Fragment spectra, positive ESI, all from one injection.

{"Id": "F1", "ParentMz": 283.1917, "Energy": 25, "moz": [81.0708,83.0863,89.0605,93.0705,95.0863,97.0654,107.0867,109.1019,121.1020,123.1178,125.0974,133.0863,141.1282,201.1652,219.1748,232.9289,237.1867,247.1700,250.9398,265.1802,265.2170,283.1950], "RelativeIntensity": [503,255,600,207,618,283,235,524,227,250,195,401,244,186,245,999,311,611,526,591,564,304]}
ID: Composition C16H27O4+; not identified further. Confidence 0.99. The spectrum may be mixed. It comes off at 23.2 min.
Peak formulas, by exact mass: 81.0708: C6H9+ | 83.0863: C6H11+ | 93.0705: C7H9+ | 95.0863: C7H11+ | 97.0654: C6H9O+ | 107.0867: C8H11+ | 109.1019: C8H13+ | 123.1178: C9H15+ | 125.0974: C8H13O+ | 141.1282: C9H17O+ | 201.1652: C15H21+ | 237.1867: C15H25O2+ | 283.1950: C16H27O4+ precursor

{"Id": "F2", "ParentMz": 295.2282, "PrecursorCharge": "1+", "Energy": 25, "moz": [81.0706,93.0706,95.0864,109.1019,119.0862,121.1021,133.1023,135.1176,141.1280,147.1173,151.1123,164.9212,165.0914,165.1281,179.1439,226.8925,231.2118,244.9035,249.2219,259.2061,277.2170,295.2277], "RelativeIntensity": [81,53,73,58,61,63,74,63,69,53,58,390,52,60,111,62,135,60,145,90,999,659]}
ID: Ion C18H31O3+, likely [M+H]+ of C18H30O3; structure open. It comes off at 23.3 min.

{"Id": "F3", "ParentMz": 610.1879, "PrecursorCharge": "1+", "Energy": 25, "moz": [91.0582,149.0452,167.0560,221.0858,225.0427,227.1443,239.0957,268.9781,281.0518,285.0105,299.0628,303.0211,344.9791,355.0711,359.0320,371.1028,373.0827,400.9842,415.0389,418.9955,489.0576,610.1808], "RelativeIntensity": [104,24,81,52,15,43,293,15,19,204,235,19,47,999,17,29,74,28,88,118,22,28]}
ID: Reads as siloxane background ion. Confidence 0.95. It comes off at 23.3 min.

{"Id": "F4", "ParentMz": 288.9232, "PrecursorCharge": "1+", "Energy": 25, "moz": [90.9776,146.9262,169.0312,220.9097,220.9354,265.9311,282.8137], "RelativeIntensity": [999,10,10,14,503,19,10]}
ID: Reads as inorganic or metal-containing ion. Confidence 0.80. It comes off at 23.1 min.

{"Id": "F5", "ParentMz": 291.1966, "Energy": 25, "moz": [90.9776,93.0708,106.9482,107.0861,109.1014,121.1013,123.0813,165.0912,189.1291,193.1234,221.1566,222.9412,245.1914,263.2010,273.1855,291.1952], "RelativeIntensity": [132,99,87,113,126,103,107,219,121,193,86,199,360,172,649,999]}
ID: Precursor loses CH2O2 to 245.1914. Fragments with one fitting formula: 123.0813 C8H11O+, 107.0861 C8H11+, 93.0708 C7H9+. Formula: undetermined. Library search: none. It comes off at 23.2 min.

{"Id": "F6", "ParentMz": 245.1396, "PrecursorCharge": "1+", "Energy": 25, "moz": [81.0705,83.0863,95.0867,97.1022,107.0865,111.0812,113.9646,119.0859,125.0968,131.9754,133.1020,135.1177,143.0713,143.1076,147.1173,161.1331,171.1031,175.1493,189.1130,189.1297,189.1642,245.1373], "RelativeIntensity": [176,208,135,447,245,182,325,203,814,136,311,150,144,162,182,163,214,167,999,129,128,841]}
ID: Candidate ion formulas, none certain: C12H21O5+, score 0.89. The first would be C12H20O5 as [M+H]+. Under C12H21O5+: fragment formulas: 189.1130 C9H17O4+, 171.1031 C9H15O3+, 147.1173 C11H15+, 143.1076 C8H15O2+, 143.0713 C7H11O3+, 135.1177 C10H15+, 133.1020 C10H13+, 125.0968 C8H13O+, 119.0859 C9H11+, 111.0812 C7H11O+, 107.0865 C8H11+, 97.1022 C7H13+, 95.0867 C7H11+, 83.0863 C6H11+, 81.0705 C6H9+. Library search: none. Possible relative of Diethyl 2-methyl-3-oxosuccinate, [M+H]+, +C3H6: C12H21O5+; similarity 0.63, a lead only. The spectrum may be mixed. It comes off at 23.3 min.

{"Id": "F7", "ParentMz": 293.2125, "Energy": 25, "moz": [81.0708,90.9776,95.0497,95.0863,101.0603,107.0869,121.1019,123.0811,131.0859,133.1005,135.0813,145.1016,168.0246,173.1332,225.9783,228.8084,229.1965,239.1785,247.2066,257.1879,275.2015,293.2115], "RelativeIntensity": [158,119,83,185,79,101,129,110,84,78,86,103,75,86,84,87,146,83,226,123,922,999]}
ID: Precursor loses CH2O2 to 247.2066, CH2O2 + H2O to 229.1965. Fragments with one fitting formula: 135.0813 C9H11O+, 107.0869 C8H11+, 101.0603 C5H9O2+, 95.0863 C7H11+, 95.0497 C6H7O+, 81.0708 C6H9+. Formula: undetermined. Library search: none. It comes off at 23.2 min.

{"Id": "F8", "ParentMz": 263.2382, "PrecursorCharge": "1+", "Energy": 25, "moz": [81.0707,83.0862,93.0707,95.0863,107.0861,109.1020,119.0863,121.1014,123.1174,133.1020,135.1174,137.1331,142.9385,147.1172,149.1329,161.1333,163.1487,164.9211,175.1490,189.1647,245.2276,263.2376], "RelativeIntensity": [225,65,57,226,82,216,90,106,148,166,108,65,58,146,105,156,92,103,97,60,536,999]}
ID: Tentatively the lipid FA 18:2 (C18H32O2, [M+H-H2O]+). Confidence 0.68. It comes off at 23.2 min.
Peak formulas, by exact mass: 81.0707: C6H9+ | 83.0862: C6H11+ | 93.0707: C7H9+ | 95.0863: C7H11+ | 107.0861: C8H11+ | 109.1020: C8H13+ | 119.0863: C9H11+ | 123.1174: C9H15+ | 133.1020: C10H13+ | 135.1174: C10H15+ | 137.1331: C10H17+ | 147.1172: C11H15+ | 149.1329: C11H17+ | 161.1333: C12H17+ | 163.1487: C12H19+ | 175.1490: C13H19+ | 189.1647: C14H21+ | 245.2276: C18H29+ | 263.2376: C18H31O+ precursor

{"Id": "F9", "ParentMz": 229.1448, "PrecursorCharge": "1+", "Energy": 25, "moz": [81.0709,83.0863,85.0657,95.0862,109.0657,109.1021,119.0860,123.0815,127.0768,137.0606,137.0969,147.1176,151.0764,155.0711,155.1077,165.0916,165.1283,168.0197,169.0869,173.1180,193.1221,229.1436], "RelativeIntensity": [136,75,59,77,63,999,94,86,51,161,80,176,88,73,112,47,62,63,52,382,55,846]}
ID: Candidate ion formulas, none certain: C12H21O4+, score 0.78. The first would be C12H20O4 as [M+H]+. Under C12H21O4+: assigned ions: 173.1180 C9H17O3+, 169.0869 C9H13O3+, 165.1283 C11H17O+, 165.0916 C10H13O2+, 155.1077 C9H15O2+, 155.0711 C8H11O3+, 151.0764 C9H11O2+, 147.1176 C11H15+, 137.0969 C9H13O+, 127.0768 C7H11O2+, 123.0815 C8H11O+, 119.0860 C9H11+, 109.1021 C8H13+, 109.0657 C7H9O+, 95.0862 C7H11+, 85.0657 C5H9O+, 83.0863 C6H11+, 81.0709 C6H9+. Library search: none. It comes off at 23.3 min.

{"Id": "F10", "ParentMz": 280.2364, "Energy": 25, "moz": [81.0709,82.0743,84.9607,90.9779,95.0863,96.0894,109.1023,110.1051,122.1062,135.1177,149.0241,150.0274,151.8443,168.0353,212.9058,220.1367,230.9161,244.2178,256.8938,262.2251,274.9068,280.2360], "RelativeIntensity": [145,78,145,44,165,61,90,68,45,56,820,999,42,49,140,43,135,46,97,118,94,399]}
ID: Composition C18H31O2+; not identified further. The selected precursor is its M+1 isotope peak. The spectrum may be mixed. It comes off at 23.2 min.

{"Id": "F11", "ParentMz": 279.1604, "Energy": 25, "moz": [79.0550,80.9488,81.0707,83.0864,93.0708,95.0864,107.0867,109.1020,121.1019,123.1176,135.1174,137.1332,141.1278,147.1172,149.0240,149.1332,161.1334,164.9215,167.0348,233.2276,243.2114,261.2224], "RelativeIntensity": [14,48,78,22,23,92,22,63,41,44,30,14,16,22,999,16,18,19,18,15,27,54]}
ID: Ion C16H23O4+, likely [M+H]+ of C16H22O4; structure open. Confidence 0.96. It comes off at 23.1 min.
Peak formulas, by exact mass: 81.0707: C6H9+ | 95.0864: C7H11+ | 109.1020: C8H13+ | 123.1176: C9H15+ | 149.0240: C8H5O3+
Possible structures for C16H22O4 [M+H]+ (probability): 0.30 Dibutyl phthalate, CCCCOC(=O)c1ccccc1C(=O)OCCCC | 0.06 Diisobutyl phthalate, CC(C)COC(=O)c1ccccc1C(=O)OCC(C)C | 0.64 not listed

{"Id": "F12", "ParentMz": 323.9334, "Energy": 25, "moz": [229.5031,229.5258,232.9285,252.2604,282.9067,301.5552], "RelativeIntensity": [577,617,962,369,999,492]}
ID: Reads as inorganic or metal-containing ion. This scan alone may not settle the call. Confidence 0.78. It comes off at 23.3 min.

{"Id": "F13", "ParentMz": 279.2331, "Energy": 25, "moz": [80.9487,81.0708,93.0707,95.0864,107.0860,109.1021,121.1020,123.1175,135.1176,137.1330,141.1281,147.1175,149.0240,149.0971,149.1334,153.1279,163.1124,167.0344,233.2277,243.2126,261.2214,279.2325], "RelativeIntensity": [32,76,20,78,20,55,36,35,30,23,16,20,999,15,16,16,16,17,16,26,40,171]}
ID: Composition C18H31O2+; not identified further. Some main peaks are unassigned, so the spectrum may be mixed. The spectrum may be mixed. It comes off at 23.1 min.

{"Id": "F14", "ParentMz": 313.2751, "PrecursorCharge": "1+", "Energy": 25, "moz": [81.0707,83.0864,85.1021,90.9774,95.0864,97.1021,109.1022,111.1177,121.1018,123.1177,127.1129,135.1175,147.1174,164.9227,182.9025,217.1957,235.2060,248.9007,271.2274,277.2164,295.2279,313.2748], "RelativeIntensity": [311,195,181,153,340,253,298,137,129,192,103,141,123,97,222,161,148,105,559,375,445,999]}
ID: Composition C19H37O3+; not identified further. Possibly formed in the source. The spectrum may be mixed. It comes off at 23.2 min.

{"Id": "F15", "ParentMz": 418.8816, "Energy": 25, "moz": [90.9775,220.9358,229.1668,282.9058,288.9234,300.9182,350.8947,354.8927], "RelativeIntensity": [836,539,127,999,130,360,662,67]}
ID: Reads as inorganic or metal-containing ion. Confidence 0.80. It comes off at 23.2 min.

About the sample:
Species: Mus musculus
Mass spectrometer: Thermo Q Exactive Plus Orbitrap
Genotype: LBP overexpression knock-in (LBP KI/KI)
Time: 16 weeks
Treatment: high-fat diet
Material: liver
Method: positive mode, reversed phase C18
Sample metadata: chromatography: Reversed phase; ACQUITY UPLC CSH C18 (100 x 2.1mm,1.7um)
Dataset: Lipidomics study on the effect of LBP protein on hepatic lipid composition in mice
